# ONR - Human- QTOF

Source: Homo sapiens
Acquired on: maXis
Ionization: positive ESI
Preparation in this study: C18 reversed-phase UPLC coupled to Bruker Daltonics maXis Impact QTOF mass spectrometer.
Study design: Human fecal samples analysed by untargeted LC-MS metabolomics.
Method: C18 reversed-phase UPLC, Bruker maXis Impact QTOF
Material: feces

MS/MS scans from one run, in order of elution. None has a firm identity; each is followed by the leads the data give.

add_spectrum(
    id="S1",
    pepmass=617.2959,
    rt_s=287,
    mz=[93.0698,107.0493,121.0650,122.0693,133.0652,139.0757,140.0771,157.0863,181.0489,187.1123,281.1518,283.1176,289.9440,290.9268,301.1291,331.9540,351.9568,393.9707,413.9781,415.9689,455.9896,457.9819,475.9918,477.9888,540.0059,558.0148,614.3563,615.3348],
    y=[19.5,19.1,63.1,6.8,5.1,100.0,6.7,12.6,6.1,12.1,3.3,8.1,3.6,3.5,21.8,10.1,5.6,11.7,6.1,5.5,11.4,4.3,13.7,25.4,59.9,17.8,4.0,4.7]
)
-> Tentative composition C33H45O11+.

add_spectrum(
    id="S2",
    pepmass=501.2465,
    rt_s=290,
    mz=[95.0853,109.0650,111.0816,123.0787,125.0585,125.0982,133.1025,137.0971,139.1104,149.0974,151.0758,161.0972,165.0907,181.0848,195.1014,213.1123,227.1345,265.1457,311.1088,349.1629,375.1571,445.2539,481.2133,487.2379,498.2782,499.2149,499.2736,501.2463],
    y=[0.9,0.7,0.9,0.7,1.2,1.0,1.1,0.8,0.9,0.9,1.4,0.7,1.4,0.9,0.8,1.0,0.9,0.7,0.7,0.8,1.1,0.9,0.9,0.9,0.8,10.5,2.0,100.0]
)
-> Tentative composition C26H38NaO8+.

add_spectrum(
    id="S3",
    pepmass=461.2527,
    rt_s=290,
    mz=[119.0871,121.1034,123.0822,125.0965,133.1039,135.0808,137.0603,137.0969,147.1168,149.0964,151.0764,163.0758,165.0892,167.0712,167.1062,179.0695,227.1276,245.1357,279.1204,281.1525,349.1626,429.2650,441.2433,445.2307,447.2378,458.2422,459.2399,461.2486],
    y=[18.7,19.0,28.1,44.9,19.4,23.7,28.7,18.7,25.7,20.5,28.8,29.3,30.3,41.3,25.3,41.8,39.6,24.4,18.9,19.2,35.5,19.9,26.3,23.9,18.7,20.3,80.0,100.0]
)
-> Small ions: 167.0712 C9H11O3+, 147.1168 C11H15+, 137.0603 C8H9O2+, 135.0808 C9H11O+, 125.0965 C8H13O+.

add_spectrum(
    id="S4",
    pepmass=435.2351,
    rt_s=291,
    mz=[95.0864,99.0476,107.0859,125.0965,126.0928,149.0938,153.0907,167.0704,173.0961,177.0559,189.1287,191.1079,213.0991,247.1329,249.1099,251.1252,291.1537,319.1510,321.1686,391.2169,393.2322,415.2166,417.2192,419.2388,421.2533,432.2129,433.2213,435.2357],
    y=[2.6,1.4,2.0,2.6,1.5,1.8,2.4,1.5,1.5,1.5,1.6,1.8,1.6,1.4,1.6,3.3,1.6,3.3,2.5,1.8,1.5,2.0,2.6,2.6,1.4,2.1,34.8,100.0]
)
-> Tentative composition C22H36NaO7+. A better scan would help confirm this.

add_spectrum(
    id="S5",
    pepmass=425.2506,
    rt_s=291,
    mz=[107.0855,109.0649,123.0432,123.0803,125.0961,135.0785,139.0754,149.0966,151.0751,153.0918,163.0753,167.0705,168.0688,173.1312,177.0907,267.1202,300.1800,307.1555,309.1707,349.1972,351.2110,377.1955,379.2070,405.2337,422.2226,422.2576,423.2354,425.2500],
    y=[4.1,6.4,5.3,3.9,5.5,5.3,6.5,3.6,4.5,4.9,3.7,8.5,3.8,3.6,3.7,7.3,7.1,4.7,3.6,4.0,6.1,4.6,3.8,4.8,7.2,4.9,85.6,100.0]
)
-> Small ions: 153.0918 C9H13O2+, 125.0961 C8H13O+, 109.0649 C7H9O+. Formula candidates: C18H37N2O9+ (70% of fragment height).

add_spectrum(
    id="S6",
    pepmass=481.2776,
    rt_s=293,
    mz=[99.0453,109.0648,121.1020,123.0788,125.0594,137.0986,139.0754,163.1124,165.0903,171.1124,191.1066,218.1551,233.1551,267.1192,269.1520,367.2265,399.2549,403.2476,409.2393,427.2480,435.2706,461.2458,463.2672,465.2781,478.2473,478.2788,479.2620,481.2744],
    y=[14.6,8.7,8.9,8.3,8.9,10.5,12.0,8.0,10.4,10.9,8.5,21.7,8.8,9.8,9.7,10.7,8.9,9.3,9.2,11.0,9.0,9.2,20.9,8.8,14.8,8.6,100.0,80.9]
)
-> Neutral losses: H2O to 463.2672. Small ions: 163.1124 C11H15O+, 121.1020 C9H13+, 109.0648 C7H9O+.

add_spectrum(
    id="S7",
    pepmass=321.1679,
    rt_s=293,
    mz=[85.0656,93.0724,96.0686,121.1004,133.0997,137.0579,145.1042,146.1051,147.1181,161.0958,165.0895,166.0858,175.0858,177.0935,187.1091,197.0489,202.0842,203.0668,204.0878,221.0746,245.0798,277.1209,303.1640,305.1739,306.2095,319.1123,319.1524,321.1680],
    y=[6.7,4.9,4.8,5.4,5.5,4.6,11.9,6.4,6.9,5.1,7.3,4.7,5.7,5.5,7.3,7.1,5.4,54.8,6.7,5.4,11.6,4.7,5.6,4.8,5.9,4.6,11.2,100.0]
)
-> Tentative composition C16H26NaO5+. A better scan would help confirm this.

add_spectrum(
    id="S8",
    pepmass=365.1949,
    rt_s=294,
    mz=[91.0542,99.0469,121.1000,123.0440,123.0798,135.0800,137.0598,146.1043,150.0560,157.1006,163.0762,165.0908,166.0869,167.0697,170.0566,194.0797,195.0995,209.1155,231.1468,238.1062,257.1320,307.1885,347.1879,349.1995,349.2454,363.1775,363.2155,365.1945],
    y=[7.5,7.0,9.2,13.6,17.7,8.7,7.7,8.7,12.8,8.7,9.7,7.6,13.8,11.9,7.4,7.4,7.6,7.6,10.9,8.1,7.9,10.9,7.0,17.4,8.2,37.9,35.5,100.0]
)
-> Tentative composition C18H30NaO6+. A better scan would help confirm this.

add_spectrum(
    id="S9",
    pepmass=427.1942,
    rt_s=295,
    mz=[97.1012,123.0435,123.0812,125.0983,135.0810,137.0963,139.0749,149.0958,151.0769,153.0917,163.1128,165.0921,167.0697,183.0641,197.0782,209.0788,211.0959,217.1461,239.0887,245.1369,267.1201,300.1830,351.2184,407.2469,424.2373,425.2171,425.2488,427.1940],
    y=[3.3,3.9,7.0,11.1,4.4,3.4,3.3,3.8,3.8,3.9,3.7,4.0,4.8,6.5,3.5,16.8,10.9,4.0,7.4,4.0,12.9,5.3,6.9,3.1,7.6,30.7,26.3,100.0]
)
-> Small ions: 153.0917 C9H13O2+, 137.0963 C9H13O+, 135.0810 C9H11O+, 123.0812 C8H11O+, 97.1012 C7H13+.

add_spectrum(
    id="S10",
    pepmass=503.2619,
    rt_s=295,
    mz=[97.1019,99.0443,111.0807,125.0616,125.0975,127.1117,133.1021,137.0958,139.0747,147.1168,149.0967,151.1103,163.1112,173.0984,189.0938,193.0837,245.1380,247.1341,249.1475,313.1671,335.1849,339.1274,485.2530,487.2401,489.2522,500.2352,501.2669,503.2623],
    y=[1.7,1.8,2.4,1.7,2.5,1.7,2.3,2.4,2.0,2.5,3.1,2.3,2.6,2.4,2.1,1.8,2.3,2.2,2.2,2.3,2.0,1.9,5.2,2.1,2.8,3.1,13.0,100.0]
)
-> Neutral losses: H2O to 485.2530. Tentative composition C26H40NaO8+.

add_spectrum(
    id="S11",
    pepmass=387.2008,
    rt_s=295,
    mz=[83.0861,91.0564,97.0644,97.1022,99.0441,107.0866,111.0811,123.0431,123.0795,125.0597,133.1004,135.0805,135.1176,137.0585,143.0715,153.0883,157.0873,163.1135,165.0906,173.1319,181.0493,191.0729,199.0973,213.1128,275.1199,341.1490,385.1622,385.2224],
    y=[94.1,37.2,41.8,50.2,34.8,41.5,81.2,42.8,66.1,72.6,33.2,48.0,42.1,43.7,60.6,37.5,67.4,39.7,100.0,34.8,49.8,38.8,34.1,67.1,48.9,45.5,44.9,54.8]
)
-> Tentative composition C19H31O8+. A better scan would help confirm this.

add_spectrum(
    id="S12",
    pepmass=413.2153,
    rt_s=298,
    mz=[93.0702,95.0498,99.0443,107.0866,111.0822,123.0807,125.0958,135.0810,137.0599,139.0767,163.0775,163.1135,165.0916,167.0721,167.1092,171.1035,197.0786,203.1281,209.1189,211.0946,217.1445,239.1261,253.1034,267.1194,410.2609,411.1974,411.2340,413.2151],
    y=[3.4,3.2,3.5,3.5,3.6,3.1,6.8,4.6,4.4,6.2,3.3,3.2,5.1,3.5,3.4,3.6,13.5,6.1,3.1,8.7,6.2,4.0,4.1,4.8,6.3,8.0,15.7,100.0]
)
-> Peaks explained: 217.1445 C11H21O4+, 211.0946 C9H16NaO4+, 203.1281 C10H19O4+, 197.0786 C8H14NaO4+, 165.0916 C10H13O2+, 125.0958 C8H13O+. Tentative composition C19H34NaO8+.

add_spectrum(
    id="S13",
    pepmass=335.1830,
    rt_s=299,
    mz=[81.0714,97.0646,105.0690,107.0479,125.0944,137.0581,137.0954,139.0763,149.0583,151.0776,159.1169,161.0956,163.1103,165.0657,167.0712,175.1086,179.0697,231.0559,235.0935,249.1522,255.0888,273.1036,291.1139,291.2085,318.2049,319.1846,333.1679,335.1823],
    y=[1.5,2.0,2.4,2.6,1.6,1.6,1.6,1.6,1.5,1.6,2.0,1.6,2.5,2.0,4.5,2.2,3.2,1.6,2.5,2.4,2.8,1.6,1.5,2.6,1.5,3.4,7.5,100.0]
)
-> Tentative composition C17H28NaO5+. A better scan would help confirm this.

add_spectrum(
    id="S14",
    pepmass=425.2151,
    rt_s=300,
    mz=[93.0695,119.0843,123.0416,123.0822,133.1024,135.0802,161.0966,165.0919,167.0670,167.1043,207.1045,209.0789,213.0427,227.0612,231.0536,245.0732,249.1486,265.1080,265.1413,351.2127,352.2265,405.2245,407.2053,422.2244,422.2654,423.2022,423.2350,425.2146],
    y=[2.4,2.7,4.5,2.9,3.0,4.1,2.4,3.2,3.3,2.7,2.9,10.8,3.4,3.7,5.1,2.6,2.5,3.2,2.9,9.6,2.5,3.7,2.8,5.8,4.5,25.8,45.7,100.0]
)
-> Small ions: 165.0919 C10H13O2+, 93.0695 C7H9+.

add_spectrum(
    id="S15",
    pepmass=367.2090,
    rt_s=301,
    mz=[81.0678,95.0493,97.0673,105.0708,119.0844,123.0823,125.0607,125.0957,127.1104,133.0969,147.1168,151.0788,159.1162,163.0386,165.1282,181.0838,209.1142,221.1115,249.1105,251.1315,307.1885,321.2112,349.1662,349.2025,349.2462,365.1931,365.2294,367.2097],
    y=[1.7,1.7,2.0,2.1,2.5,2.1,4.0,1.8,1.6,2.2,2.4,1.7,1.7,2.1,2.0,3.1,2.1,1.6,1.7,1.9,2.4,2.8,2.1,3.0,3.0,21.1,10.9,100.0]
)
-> Neutral losses: C2H4O2 to 307.1885. Tentative composition C18H32NaO6+.

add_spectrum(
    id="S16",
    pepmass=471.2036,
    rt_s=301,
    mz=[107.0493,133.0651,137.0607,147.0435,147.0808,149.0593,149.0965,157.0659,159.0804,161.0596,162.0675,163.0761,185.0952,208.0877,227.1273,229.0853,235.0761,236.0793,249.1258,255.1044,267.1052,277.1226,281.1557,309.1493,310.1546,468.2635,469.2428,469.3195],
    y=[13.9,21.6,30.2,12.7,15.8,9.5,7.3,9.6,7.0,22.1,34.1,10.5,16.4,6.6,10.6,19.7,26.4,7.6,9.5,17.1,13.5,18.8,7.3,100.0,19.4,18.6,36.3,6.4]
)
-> Neutral losses: C6H10O5 to 309.1493. Fragments: 309.1493 C20H21O3+, 235.0761 C16H11O2+, 161.0596 C10H9O2+, 137.0607 C8H9O2+. Tentative composition C26H31O8+.

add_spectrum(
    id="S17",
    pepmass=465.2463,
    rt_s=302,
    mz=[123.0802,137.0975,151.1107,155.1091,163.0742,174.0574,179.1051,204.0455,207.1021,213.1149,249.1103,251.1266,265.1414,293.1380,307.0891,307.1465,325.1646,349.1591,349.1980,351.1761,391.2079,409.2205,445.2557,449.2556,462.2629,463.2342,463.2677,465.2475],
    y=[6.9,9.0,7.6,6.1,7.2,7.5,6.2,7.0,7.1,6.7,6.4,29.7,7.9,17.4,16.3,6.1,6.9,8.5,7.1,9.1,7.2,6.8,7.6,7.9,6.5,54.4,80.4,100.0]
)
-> Not annotated.

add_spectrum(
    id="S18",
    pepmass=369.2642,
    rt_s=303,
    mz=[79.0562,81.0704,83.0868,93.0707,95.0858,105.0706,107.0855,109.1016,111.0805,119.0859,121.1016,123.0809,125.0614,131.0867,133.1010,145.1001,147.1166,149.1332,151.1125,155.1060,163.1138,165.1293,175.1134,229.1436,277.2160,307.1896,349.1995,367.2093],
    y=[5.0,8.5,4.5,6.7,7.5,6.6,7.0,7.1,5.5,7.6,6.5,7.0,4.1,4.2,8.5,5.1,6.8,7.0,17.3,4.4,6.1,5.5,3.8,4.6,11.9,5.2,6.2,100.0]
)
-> C21H37O5+; most likely C21H36O5 as [M+H]+. No structure assigned. Much of the strong signal is not assigned to this ion.

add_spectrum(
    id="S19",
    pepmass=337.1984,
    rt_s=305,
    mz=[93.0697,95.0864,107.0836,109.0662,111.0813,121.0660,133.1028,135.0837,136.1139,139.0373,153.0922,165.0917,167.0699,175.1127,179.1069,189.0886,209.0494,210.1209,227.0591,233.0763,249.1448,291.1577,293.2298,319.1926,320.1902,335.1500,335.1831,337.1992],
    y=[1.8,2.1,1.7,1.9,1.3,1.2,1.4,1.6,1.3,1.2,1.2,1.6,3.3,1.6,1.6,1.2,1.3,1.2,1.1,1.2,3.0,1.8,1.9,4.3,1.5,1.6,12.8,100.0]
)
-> Neutral losses: C2H6O to 291.1577. Tentative composition C17H30NaO5+. A better scan would help confirm this.
